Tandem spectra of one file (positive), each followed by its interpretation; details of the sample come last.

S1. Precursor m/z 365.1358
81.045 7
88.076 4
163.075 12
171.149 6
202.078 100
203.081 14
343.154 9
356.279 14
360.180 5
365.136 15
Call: Fragments with one fitting formula: 171.149 C9H19N2O+, 81.045 C4H5N2+. No confident formula. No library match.

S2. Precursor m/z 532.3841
57.070 68 C4H9+ (*C(C)(C)C)
89.060 100
121.065 53 C8H9O+
133.086 60
177.112 24
233.190 19 C16H25O+ (*CCOc1ccc(C(C)(C)CC(C)(C)C)cc1)
277.216 34 C18H29O2+ (*CCOCCOc1ccc(C(C)(C)CC(C)(C)C)cc1)
403.232 60 C20H35O8+ (*c1ccc(OCCOCCOCCOCCOCCOCCOCCO)cc1)
515.358 87 C28H51O8+ loss of NH3
532.383 18 C28H54NO8+ precursor
Call: [M+NH4]+ of C28H50O8, probably CC(C)(C)CC(C)(C)c1ccc(OCCOCCOCCOCCOCCOCCOCCO)cc1. Class: Benzene and substituted derivatives.
Structure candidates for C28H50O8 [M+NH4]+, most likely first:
CC(C)(C)CC(C)(C)c1ccc(OCCOCCOCCOCCOCCOCCOCCO)cc1 78%
not listed 22%

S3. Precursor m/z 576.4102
89.060 100 C4H9O2+ (*CCOCCO)
121.065 47 C8H9O+
133.086 59 C6H13O3+ (*CCOCCOCCO)
277.216 38 C18H29O2+ (*CCOCCOc1ccc(C(C)(C)CC(C)(C)C)cc1)
447.259 33 C22H39O9+ (*c1ccc(OCCOCCOCCOCCOCCOCCOCCOCCO)cc1)
559.384 58 C30H55O9+ loss of NH3
Call: [M+NH4]+ of C30H54O9, probably Anapoe-X-114, CC(C)(C)CC(C)(C)c1ccc(OCCOCCOCCOCCOCCOCCOCCOCCO)cc1. Class: Benzene and substituted derivatives.
Structure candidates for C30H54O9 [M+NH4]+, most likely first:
Anapoe-X-114, CC(C)(C)CC(C)(C)c1ccc(OCCOCCOCCOCCOCCOCCOCCOCCO)cc1 72%
CCCCCCCCc1ccc(OCCOCCOCCOCCOCCOCCOCCOCCO)cc1 5%
not listed 23%

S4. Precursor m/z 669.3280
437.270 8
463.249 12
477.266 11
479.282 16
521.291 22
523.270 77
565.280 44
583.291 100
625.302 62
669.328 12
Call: Mass differences fit C6H10O4 to 523.270. Ranked ion formulas (unconfirmed): C32H54NaO11S+ 0.57. If right, neutral C32H54O11S, [M+Na]+. Under C32H54NaO11S+: assigned ions: 625.302 C30H50NaO10S+, 583.291 C28H48NaO9S+, 565.280 C28H46NaO8S+, 523.270 C26H44NaO7S+, 521.291 C27H46NaO6S+, 463.249 C24H40NaO5S+, 437.270 C23H42NaO4S+. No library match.

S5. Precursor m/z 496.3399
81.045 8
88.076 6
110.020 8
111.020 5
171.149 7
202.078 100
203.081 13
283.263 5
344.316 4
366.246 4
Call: Fragments with one fitting formula: 171.149 C9H19N2O+, 88.076 C4H10NO+, 81.045 C4H5N2+. No confident formula. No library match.

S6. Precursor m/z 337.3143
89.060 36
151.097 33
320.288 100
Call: Composition C18H42NO4+; not identified further. The selected precursor is its M+1 isotope peak.

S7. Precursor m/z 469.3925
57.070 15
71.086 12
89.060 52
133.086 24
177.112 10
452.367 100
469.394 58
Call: Composition C24H54NO7+; not identified further. Class: Organooxygen compounds. The selected precursor is its M+1 isotope peak.

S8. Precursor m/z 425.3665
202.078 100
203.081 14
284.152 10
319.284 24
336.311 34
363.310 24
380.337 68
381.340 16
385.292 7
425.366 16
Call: Composition C22H50NO6+; not identified further. The selected precursor is its M+1 isotope peak.

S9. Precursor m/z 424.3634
57.070 62 C4H9+
71.086 36 C5H11+
89.060 100
133.086 41
407.336 50 C22H47O6+ loss of NH3
Call: [M+NH4]+ of C22H46O6; probably Laureth-5, CCCCCCCCCCCCOCCOCCOCCOCCOCCO or a near isomer. Class: Organooxygen compounds.
Structure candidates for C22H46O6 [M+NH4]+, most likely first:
Laureth-5, CCCCCCCCCCCCOCCOCCOCCOCCOCCO 75%
not listed 25%

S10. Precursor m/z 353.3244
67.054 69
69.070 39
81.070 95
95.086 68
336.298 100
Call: Composition C22H42NO2+; not identified further. The selected precursor is its M+1 isotope peak.

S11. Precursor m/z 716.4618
86.096 9 C5H12N+
162.956 12 C2H5KO4P+
575.503 17
657.389 32 C33H63KO8P+ loss of C3H9N
716.462 100 C36H72KNO8P+ precursor
Call: Probably PC 28:0, C36H72NO8P, as [M+K]+. Another ion of the same compound would help confirm this.

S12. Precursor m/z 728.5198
86.096 8 C5H12N+
146.982 16 C2H5NaO4P+
545.453 9 C33H62NaO4+ loss of C5H14NO4P
669.446 20 C35H67NaO8P+ loss of C3H9N
728.520 100 C38H76NNaO8P+ precursor
Call: Probably PC 30:0, C38H76NO8P, as [M+Na]+.

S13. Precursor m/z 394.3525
89.060 25
195.123 31 C8H19O5+ loss of C13H29N
377.326 100 C21H45O5+ loss of NH3
Call: C21H48NO5+; most likely C21H44O5 as [M+NH4]+. No structure assigned. Class: Organooxygen compounds.
Structure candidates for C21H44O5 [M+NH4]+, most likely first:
2-[2-[2-(2-tridecoxyethoxy)ethoxy]ethoxy]ethanol, CCCCCCCCCCCCCOCCOCCOCCOCCO 26%
2-[2-[2-[2-(11-methyldodecoxy)ethoxy]ethoxy]ethoxy]ethanol, CC(C)CCCCCCCCCCOCCOCCOCCOCCO 3%
not listed 71%

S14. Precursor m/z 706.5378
86.096 7 C5H12N+
184.074 100 C5H15NO4P+
551.503 5 C35H67O4+ loss of C3H10NO4P
706.538 83 C38H77NO8P+ precursor
Call: Probably PC 30:0, C38H76NO8P, as [M+H]+.

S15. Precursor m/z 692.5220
110.020 9
202.078 100
203.081 13
256.263 8 C16H34NO+
282.136 9
341.284 6 C24H37O+
563.265 43
564.268 17
567.296 13
692.522 14 C37H75NO8P+ precursor
Call: Composition C37H75NO8P+; not identified further. Class: Glycerophospholipids. A better scan would help confirm this.

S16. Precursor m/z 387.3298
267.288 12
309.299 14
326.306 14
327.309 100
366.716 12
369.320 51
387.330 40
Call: Composition C22H44NO4+; not identified further. The selected precursor is its M+1 isotope peak.

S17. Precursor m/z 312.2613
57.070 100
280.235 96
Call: Composition C19H35O3+; not identified further. The selected precursor is its M+1 isotope peak.

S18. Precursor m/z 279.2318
55.018 80 C3H3O+
67.054 94 C5H7+
69.070 98 C5H9+
81.070 100 C6H9+ loss of C12H22O2
279.232 76 C18H31O2+ precursor
Call: Composition C18H31O2+; not identified further.

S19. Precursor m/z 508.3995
311.258 28 C19H35O3+ loss of C11H19NO2
312.261 6
339.289 8 C21H39O3+ loss of C9H15NO2
357.300 20 C21H41O4+ loss of C9H13NO
422.363 14 C26H48NO3+ loss of C4H6O2
423.364 6
440.374 100 C26H50NO4+ loss of C4H4O
441.376 30
462.355 73
463.359 20
Call: Composition C30H54NO5+; not identified further. A better scan would help confirm this.

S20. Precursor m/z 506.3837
110.020 26
202.078 100 C16H10+•
311.258 35 C19H35O3+ loss of C11H17NO2
354.337 23 C22H44NO2+ loss of C8H8O3
439.357 18
440.374 57 C26H50NO4+ loss of C4H2O
441.377 18
462.355 32
490.389 21
506.384 36 C30H52NO5+ precursor
Call: Composition C30H52NO5+; not identified further. A better scan would help confirm this.

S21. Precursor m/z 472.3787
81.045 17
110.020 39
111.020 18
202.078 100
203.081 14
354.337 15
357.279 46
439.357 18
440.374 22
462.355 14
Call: Best ion formula, uncertain: C30H50NO3+.

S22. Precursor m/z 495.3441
55.039 5
477.334 9 C30H46NaO3+ loss of H2O
495.344 100 C30H48NaO4+ precursor
Call: Best ion formula, uncertain: C30H48NaO4+. Class: Prenol lipids.

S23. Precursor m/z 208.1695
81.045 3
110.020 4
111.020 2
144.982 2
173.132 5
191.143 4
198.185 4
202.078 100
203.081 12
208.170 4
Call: Best ion formula, uncertain: C13H22NO+. Much of the strong signal is not assigned to this ion.

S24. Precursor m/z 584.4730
64.942 5
71.086 9 C5H11+
85.101 7 C6H13+
89.060 39 C4H9O2+
133.086 23 C6H13O3+
177.112 10 C8H17O4+
285.279 6 C18H37O2+
371.228 6 C16H35O9+
567.447 36 C30H63O9+ loss of NH3
584.473 100 C30H66NO9+ precursor
Call: Tentatively CCCCCCCCCCCCCCOCCOCCOCCOCCOCCOCCOCCOCCO or a related isomer (C30H62O9, [M+NH4]+). Class: Organooxygen compounds.
Structure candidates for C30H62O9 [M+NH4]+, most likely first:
CCCCCCCCCCCCCCOCCOCCOCCOCCOCCOCCOCCOCCO 70%
not listed 30%

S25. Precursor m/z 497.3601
265.253 27 C18H33O+
339.289 48 C21H39O3+ loss of C9H11NaO
357.300 93 C21H41O4+ loss of C9H9Na
358.303 21
464.361 12
479.350 43 C30H48NaO3+ loss of H2O
480.352 12
481.366 13
495.344 100
497.360 59 C30H50NaO4+ precursor
Call: Best ion formula, uncertain: C30H50NaO4+. A better scan would help confirm this.

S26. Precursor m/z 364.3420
57.070 64 C4H9+
89.060 100
151.097 92 C6H15O4+
347.315 54 C20H43O4+ loss of NH3
Call: Best ion formula, uncertain: C20H46NO4+. Class: Organooxygen compounds.
Structure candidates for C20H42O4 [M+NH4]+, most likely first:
2-[2-(2-tetradecoxyethoxy)ethoxy]ethanol, CCCCCCCCCCCCCCOCCOCCOCCO 33%
not listed 67%

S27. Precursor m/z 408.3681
57.070 62 C4H9+
71.086 43 C5H11+
89.060 100
133.086 30
195.123 43 C8H19O5+
391.342 65 C22H47O5+ loss of NH3
Call: Tentatively 2-[2-[2-(2-tetradecoxyethoxy)ethoxy]ethoxy]ethanol, CCCCCCCCCCCCCCOCCOCCOCCOCCO or a related isomer (C22H46O5, [M+NH4]+). Class: Organooxygen compounds.
Structure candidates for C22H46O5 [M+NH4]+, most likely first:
2-[2-[2-(2-tetradecoxyethoxy)ethoxy]ethoxy]ethanol, CCCCCCCCCCCCCCOCCOCCOCCOCCO 68%
not listed 32%

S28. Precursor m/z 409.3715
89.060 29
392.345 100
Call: Composition C22H50NO5+; not identified further. The selected precursor is its M+1 isotope peak.

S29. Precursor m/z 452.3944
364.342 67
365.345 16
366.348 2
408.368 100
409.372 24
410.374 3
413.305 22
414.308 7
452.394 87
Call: Composition C24H54NO6+; not identified further. A better scan would help confirm this.

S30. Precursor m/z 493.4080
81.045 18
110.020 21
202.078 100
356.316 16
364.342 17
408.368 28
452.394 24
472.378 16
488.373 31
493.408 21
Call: Composition C30H54NO4+; not identified further. The selected precursor is its M+1 isotope peak.

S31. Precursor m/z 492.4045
81.070 100 C6H9+
95.085 49 C7H11+
Call: C30H54NO4+; most likely C30H50O4 as [M+NH4]+. No structure assigned. A better scan would help confirm this.

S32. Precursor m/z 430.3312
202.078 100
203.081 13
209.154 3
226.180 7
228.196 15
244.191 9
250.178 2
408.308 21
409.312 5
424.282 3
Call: Composition C27H44NO3+; not identified further. A better scan would help confirm this.

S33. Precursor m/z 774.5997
170.058 22 C4H13NO4P+
605.549 100 C39H73O4+ loss of C4H12NO4P
632.635 22 C42H82NO2+ loss of CH3O6P
633.621 83
774.610 88
Call: Tentatively CCCCCCC=CCCCCCCCCCCCC(=O)OC(COC(=O)CCCCCCCCCCCCCCC)COP(=O)(O)OCCN(C)C or a related isomer (C43H84NO8P, [M+H]+). Class: Glycerophospholipids.

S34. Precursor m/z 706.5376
245.175 3 C13H25O4+
249.170 1 C12H25O5+
250.178 10
251.181 2
706.538 100 C38H77NO8P+ precursor
Call: Best ion formula, uncertain: C38H77NO8P+.
